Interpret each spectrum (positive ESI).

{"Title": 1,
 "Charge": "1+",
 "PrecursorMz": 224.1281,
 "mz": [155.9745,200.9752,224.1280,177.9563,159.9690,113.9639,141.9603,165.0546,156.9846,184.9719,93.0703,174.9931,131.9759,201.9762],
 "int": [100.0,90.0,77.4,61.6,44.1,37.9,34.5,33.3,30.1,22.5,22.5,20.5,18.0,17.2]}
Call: Best ion formula, uncertain: C12H18NO3+. This spectrum alone may not be enough to confirm it. Some main peaks are unassigned, so the spectrum may be mixed. It comes off at 510 s.

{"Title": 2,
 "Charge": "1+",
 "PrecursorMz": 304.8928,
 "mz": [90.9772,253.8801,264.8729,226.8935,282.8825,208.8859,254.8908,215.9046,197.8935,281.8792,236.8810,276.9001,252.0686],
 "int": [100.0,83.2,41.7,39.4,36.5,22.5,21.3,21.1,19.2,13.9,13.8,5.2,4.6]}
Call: Likely inorganic or metal-containing ion. Confidence 0.80. It comes off at 494 s.

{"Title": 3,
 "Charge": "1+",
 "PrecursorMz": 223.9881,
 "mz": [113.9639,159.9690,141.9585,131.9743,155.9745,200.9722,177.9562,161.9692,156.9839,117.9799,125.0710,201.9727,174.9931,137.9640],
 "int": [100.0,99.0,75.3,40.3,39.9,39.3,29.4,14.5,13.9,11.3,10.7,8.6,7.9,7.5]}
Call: Likely inorganic or metal-containing ion. Confidence 0.80. It comes off at 479 s.

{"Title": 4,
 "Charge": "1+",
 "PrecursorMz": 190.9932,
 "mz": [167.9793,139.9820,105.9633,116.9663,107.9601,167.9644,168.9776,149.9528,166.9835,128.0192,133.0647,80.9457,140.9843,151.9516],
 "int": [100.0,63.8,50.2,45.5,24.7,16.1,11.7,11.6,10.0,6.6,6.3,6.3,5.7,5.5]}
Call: Likely inorganic or metal-containing ion. Confidence 0.80. It comes off at 483 s.

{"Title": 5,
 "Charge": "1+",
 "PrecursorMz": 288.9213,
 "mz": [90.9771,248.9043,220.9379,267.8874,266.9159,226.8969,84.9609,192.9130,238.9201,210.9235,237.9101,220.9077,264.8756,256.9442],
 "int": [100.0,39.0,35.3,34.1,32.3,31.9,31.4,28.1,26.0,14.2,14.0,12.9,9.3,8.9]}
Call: Likely inorganic or metal-containing ion. Confidence 0.65. It comes off at 507 s.

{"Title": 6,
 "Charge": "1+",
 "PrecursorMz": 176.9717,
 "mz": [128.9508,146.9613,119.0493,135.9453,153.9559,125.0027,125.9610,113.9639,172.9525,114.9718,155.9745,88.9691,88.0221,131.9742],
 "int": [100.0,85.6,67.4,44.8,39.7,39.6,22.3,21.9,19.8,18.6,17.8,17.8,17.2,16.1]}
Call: Likely inorganic or metal-containing ion. Confidence 0.80. It comes off at 501 s.

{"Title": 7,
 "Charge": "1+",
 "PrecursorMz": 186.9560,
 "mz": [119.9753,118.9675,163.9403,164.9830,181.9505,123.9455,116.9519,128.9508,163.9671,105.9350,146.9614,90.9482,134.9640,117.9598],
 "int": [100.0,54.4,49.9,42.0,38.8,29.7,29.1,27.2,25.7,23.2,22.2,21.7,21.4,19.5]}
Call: Likely inorganic or metal-containing ion. Confidence 0.80. It comes off at 481 s.

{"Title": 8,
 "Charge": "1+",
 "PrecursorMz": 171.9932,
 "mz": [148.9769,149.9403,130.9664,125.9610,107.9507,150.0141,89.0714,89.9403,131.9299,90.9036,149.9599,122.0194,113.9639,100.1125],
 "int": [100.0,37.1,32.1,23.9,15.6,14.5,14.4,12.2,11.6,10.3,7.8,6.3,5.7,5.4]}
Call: Likely inorganic or metal-containing ion. Confidence 0.80. It comes off at 480 s.

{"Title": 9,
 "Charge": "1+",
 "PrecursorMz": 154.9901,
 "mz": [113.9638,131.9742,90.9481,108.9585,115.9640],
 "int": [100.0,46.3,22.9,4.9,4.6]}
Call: Likely inorganic or metal-containing ion. Confidence 0.80. It comes off at 479 s.

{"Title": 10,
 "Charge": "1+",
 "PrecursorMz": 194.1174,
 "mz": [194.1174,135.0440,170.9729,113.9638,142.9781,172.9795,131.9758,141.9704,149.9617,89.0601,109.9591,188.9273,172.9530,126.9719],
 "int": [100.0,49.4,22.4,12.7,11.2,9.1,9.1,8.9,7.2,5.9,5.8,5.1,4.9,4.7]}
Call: Best ion formula, uncertain: C11H16NO2+. It comes off at 497 s.

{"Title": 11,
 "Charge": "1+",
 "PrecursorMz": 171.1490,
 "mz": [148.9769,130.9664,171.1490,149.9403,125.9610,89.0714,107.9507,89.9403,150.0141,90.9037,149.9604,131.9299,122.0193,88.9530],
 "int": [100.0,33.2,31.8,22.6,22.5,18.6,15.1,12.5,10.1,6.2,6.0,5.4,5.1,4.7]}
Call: Best ion formula, uncertain: C9H19N2O+. This spectrum alone may not be enough to confirm it. Some main peaks are unassigned, so the spectrum may be mixed. It comes off at 483 s.

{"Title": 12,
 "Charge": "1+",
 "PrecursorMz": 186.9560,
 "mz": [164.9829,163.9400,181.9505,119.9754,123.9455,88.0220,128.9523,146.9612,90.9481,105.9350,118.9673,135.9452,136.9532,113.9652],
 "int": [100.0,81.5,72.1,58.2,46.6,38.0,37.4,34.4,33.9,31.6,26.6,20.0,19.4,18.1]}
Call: Likely inorganic or metal-containing ion. Confidence 0.80. It comes off at 513 s.

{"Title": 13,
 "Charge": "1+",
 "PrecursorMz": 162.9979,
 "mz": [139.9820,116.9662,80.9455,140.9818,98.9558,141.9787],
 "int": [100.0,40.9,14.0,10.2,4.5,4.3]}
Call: Likely inorganic or metal-containing ion. Confidence 0.80. It comes off at 489 s.

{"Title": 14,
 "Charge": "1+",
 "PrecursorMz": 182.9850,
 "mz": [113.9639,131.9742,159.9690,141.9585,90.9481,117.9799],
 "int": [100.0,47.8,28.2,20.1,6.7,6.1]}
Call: Likely inorganic or metal-containing ion. Confidence 0.80. It comes off at 487 s.

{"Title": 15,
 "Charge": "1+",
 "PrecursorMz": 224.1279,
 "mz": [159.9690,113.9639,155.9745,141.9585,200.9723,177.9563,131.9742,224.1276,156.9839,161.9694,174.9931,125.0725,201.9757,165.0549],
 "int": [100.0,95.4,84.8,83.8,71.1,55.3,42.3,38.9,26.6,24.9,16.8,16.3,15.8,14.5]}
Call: Best ion formula, uncertain: C12H18NO3+. This spectrum alone may not be enough to confirm it. Some main peaks are unassigned, so the spectrum may be mixed. It comes off at 487 s.

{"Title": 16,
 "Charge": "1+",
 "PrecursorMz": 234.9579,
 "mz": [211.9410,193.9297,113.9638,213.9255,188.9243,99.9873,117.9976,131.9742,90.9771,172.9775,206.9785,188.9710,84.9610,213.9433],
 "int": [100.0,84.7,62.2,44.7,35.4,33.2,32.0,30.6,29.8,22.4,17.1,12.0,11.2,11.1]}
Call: Likely inorganic or metal-containing ion. Confidence 0.80. It comes off at 478 s.

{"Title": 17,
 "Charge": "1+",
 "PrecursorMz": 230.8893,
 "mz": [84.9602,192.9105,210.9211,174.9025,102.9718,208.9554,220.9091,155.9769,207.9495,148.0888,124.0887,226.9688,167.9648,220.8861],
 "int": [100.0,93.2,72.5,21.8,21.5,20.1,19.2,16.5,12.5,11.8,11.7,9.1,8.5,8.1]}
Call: Likely inorganic or metal-containing ion. Confidence 0.80. It comes off at 478 s.

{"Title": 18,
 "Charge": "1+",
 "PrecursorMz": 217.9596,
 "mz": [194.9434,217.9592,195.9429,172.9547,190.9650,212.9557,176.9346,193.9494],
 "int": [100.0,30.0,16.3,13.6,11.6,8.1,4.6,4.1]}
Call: Likely inorganic or metal-containing ion. Confidence 0.80. It comes off at 494 s.

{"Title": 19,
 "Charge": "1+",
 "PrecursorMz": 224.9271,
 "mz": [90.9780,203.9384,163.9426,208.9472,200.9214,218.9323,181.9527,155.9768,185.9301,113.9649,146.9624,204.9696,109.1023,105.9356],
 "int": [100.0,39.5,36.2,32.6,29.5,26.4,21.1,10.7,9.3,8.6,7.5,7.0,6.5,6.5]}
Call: Likely inorganic or metal-containing ion. Confidence 0.80. It comes off at 507 s.

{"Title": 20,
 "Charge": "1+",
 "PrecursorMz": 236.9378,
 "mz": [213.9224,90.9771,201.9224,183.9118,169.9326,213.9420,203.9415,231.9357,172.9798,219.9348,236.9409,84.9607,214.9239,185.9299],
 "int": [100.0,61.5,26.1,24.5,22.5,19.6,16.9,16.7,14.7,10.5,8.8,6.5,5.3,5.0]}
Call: Likely inorganic or metal-containing ion. Confidence 0.80. It comes off at 484 s.

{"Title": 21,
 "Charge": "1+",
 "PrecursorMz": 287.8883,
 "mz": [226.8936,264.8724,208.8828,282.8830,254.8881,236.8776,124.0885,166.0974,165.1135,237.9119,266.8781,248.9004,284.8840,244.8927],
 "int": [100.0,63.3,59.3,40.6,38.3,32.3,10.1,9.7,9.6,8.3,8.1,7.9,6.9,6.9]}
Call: Likely inorganic or metal-containing ion. Confidence 0.80. It comes off at 479 s.

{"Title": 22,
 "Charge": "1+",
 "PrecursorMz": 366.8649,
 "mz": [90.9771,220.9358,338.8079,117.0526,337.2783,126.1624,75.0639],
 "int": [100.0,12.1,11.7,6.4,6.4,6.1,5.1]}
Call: Likely inorganic or metal-containing ion. A better scan would help confirm this. Confidence 0.78. It comes off at 483 s.

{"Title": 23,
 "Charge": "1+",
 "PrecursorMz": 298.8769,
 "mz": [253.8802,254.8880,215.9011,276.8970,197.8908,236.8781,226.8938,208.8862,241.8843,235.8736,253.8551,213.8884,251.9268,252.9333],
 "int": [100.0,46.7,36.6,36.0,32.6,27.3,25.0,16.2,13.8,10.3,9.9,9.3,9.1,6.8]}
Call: Likely inorganic or metal-containing ion. Confidence 0.80. It comes off at 478 s.

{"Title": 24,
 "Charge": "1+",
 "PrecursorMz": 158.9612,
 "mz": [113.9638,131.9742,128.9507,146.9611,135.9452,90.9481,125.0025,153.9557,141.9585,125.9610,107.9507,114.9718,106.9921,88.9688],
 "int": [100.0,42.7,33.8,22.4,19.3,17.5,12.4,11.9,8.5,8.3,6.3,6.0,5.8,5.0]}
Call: Likely inorganic or metal-containing ion. Confidence 0.80. It comes off at 497 s.

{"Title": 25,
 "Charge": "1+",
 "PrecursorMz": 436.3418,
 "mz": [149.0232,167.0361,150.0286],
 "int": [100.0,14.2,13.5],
 "label": ["C8H5O3+","",""]}
Call: Best ion formula, uncertain: C26H46NO4+. A better scan would help confirm this. Confidence 0.90. It comes off at 506 s.
Ranked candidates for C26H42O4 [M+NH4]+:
  Dinonyl phthalate, CCCCCCCCCOC(=O)c1ccccc1C(=O)OCCCCCCCCC: 0.14
  2-octadecoxycarbonylbenzoic acid, CCCCCCCCCCCCCCCCCCOC(=O)c1ccccc1C(=O)O: 0.07
  Octyl decyl phthalate, CCCCCCCCCCOC(=O)c1ccccc1C(=O)OCCCCCCCC: 0.05
  bis(2-ethylheptyl) benzene-1,2-dicarboxylate, CCCCCC(CC)COC(=O)c1ccccc1C(=O)OCC(CC)CCCCC: 0.04
  2-(11-methylheptadecoxycarbonyl)benzoic acid, CCCCCCC(C)CCCCCCCCCCOC(=O)c1ccccc1C(=O)O: 0.03
  none of these: 0.67

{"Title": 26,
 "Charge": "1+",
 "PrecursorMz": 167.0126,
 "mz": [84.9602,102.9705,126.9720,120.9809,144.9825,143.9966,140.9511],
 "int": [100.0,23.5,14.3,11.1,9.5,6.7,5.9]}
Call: Likely inorganic or metal-containing ion. Confidence 0.80. It comes off at 483 s.

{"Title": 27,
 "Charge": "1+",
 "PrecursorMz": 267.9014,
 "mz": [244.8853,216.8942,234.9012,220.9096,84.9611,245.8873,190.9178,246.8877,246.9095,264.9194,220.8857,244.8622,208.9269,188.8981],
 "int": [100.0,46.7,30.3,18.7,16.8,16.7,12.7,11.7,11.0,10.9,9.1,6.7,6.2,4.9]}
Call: Likely inorganic or metal-containing ion. Confidence 0.80. It comes off at 479 s.

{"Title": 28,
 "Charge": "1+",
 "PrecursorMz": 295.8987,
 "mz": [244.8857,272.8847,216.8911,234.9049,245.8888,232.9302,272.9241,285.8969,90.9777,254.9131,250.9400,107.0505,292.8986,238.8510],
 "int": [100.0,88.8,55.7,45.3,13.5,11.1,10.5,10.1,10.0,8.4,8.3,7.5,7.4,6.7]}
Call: Likely inorganic or metal-containing ion. Confidence 0.80. It comes off at 506 s.

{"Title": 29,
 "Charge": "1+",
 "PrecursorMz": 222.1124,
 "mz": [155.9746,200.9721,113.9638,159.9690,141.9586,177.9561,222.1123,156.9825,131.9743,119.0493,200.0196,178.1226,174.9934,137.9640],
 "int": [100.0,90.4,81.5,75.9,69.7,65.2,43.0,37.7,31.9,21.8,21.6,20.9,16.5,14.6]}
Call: Best ion formula, uncertain: C12H16NO3+. A better scan would help confirm this. Some main peaks are unassigned, so the spectrum may be mixed. It comes off at 495 s.

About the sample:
Listed for the study as a whole: Homo sapiens, environmental samples
Acquired on: Orbitrap (Q-Exactive)
Preparation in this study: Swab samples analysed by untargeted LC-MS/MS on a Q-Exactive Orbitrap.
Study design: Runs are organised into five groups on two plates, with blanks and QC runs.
Material: swab
Accession: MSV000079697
